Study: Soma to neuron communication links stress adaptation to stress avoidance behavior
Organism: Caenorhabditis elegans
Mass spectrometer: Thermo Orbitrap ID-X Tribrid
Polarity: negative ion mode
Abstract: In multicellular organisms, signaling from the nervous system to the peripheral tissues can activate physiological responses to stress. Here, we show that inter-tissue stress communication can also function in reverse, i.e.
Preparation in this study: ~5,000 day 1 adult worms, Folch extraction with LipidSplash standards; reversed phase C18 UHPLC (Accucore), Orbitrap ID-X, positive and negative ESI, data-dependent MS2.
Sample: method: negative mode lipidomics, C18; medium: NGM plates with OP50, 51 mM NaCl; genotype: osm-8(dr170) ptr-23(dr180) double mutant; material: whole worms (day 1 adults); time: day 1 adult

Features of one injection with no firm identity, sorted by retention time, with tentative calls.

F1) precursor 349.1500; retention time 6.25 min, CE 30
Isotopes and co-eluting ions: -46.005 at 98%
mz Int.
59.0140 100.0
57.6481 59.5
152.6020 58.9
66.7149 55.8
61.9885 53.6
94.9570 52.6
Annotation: Ion formula probably C15H25O9-. Some main peaks are unassigned, so the spectrum may be mixed.

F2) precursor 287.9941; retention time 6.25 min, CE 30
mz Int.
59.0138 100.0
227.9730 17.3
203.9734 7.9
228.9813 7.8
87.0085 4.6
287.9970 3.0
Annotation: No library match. Candidate ion formulas, none certain: C8H8N3O5P2- (75% of fragment height). Precursor loses C2H4O2 to 227.9730.

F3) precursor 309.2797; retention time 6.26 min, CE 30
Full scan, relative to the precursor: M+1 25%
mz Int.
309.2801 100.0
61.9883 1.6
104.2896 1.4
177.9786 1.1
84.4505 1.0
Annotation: Ion formula probably C20H37O2-. A better scan would help confirm this.

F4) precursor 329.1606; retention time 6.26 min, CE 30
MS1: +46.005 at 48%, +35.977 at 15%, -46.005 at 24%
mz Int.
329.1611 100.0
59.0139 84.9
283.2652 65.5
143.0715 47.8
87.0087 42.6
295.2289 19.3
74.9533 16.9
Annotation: Ion formula probably C16H25O7-. A better scan would help confirm this. Confidence 0.88.
Peaks: m/z 59.0139 C2H3O2-; m/z 87.0087 C3H3O3-; m/z 143.0715 C7H11O3- loss of C9H14O4; m/z 329.1611 C16H25O7- precursor

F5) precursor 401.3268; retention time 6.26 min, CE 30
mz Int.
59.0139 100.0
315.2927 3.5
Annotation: Ion formula probably C23H45O5-. Confidence 0.85. The spectrum may be mixed.
Peaks: m/z 59.0139 C2H3O2-

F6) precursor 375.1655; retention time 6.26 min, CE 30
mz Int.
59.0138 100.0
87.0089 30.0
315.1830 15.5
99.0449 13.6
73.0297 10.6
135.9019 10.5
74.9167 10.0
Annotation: Ion formula probably C17H27O9-. Confidence 0.62. The spectrum may be mixed.
Peaks: m/z 59.0138 C2H3O2-; m/z 73.0297 C3H5O2-; m/z 87.0089 C3H3O3-; m/z 99.0449 C5H7O2-

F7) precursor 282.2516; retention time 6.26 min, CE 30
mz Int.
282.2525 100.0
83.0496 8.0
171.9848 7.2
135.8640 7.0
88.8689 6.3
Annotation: Ion formula probably C18H33O2-. The selected precursor is its M+1 isotope peak.

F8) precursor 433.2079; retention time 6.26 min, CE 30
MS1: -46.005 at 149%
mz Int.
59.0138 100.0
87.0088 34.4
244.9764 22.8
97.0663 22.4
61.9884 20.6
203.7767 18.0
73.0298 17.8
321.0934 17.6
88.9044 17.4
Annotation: The ion is C20H33O10-. A better scan would help confirm this. Confidence 0.95.
Peaks: m/z 59.0138 C2H3O2-; m/z 73.0298 C3H5O2-; m/z 87.0088 C3H3O3-; m/z 97.0663 C6H9O-

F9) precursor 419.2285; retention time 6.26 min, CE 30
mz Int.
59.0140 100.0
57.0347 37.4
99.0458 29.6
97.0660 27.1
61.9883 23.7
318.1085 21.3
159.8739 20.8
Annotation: The ion is C20H35O9-. A better scan would help confirm this. Confidence 0.92. The spectrum may be mixed.
Peaks: m/z 57.0347 C3H5O-; m/z 59.0140 C2H3O2-; m/z 97.0660 C6H9O-; m/z 99.0458 C5H7O2-

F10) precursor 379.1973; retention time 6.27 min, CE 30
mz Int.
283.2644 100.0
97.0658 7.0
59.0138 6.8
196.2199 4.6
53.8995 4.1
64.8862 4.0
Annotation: Ion formula probably C17H31O9-. Another ion of the same compound would help confirm this. Some main peaks are unassigned, so the spectrum may be mixed. The spectrum may be mixed.

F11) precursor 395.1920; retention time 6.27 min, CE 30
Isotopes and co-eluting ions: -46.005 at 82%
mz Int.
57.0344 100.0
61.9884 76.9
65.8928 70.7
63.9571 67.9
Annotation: Ion formula probably C17H31O10-. Another ion of the same compound would help confirm this.

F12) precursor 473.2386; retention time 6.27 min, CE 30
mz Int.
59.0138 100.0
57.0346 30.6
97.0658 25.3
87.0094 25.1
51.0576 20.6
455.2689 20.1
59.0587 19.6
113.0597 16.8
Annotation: Ion formula probably C23H37O10-. Another ion of the same compound would help confirm this. Confidence 0.87. The spectrum may be mixed.
Peaks: m/z 57.0346 C3H5O-; m/z 59.0138 C2H3O2-; m/z 87.0094 C3H3O3-; m/z 97.0658 C6H9O-

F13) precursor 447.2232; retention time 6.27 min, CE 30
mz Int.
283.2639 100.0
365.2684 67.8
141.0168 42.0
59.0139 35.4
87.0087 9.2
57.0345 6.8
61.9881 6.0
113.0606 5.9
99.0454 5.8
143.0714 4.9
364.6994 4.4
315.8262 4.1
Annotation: Ion formula probably C21H35O10-. Another ion of the same compound would help confirm this. Confidence 0.70. The spectrum may be mixed.
Peaks: m/z 57.0345 C3H5O-; m/z 59.0139 C2H3O2-; m/z 87.0087 C3H3O3-; m/z 99.0454 C5H7O2-; m/z 113.0606 C6H9O2-; m/z 143.0714 C7H11O3-

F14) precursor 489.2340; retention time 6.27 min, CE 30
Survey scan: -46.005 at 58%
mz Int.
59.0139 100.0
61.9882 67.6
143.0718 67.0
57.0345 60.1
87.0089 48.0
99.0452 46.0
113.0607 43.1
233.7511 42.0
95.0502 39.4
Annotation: Ion formula probably C23H37O11-. Confidence 0.65.
Peaks: m/z 57.0345 C3H5O-; m/z 59.0139 C2H3O2-; m/z 87.0089 C3H3O3-; m/z 95.0502 C6H7O-; m/z 99.0452 C5H7O2-; m/z 113.0607 C6H9O2-; m/z 143.0718 C7H11O3-

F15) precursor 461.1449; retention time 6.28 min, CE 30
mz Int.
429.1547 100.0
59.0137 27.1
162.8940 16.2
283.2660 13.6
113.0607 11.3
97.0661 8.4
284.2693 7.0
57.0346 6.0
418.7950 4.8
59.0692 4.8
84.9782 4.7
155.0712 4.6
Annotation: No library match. Candidate ion formulas, none certain: C23H25O10- (61% of fragment height). Top candidate: [M-H]- of C23H26O10. Assuming C23H25O10-: peaks explained: 155.0712 C8H11O3-, 113.0607 C6H9O2-, 97.0661 C6H9O-, 59.0137 C2H3O2-, 57.0346 C3H5O-. The spectrum may be mixed.

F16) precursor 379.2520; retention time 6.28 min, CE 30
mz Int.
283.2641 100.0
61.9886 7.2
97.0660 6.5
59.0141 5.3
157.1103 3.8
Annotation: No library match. Candidate ion formulas, none certain: C19H39O5S- (76% of fragment height).

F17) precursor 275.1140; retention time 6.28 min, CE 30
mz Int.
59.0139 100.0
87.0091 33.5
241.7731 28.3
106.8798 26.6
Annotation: Ion formula probably C12H19O7-. A better scan would help confirm this. Confidence 0.87.
Peaks: m/z 59.0139 C2H3O2-; m/z 87.0091 C3H3O3- loss of C9H16O4

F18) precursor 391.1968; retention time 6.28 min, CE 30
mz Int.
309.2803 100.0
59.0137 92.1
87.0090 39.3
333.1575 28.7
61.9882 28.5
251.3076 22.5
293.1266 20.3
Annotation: Ion formula probably C18H31O9-. A better scan would help confirm this.

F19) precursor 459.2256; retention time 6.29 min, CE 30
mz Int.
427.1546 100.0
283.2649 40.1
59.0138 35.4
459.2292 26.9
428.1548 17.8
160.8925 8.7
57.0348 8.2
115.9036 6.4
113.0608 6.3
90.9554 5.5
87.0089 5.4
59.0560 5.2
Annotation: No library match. Formula: undetermined. The spectrum may be mixed.

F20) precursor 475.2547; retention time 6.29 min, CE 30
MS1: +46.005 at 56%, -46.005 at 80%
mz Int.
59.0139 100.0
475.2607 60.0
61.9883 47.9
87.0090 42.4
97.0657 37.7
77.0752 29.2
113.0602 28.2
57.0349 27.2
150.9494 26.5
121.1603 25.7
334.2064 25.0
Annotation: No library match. Formula: undetermined.

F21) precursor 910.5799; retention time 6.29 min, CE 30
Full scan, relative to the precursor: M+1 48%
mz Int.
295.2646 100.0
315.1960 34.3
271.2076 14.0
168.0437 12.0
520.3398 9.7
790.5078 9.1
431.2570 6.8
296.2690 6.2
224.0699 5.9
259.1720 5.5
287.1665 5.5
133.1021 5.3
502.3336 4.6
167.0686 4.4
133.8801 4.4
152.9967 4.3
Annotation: Likely formula C48H84NO10P ([M+HCOO]-, ion C49H85NO12P-). Class: Glycerophospholipids. Confidence 0.74.
Chance of each structure for C48H84NO10P [M+HCOO]-: 0.18 CCCCCCCCC=CCCCCCCCCCC(=O)OCC(COP(=O)([O-])OCC[N+](C)(C)C)OC(=O)CCCC=CCC1C=CC(=O)C1C=CC(O)CCCCC; 0.11 CCCCCCCCC=CCCCCCCCCCC(=O)OC(COC(=O)CCCC=CCC1C=CC(=O)C1C=CC(O)CCCCC)COP(=O)([O-])OCC[N+](C)(C)C; 0.71 none of these
Peaks: m/z 133.1021 C10H13-; m/z 152.9967 C3H6O5P-; m/z 168.0437 C4H11NO4P-; m/z 224.0699 C7H15NO5P-; m/z 271.2076 C19H27O-; m/z 295.2646 C19H35O2-; m/z 315.1960 C20H27O3-; m/z 431.2570 C22H40O6P-; m/z 520.3398 C26H51NO7P-

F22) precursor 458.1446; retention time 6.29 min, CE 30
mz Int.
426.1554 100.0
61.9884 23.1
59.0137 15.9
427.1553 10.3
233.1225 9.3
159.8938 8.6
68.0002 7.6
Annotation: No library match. Formula: undetermined.

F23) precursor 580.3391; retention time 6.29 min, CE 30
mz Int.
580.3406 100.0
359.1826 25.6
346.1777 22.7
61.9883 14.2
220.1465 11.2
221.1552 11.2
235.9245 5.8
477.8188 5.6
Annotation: Ion formula probably C33H46N3O6-. Confidence 0.81.
Peaks: m/z 220.1465 C12H18N3O-; m/z 221.1552 C14H21O2-; m/z 346.1777 C18H24N3O4-; m/z 580.3406 C33H46N3O6- precursor

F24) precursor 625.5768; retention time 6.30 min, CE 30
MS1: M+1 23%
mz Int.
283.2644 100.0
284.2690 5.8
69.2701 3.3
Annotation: Ion formula probably C39H77O5-. A better scan would help confirm this. Confidence 0.80.
Peaks: m/z 283.2644 C18H35O2-

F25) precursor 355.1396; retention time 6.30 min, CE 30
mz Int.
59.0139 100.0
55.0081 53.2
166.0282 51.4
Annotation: Ion formula probably C17H23O8-. The spectrum may be mixed.
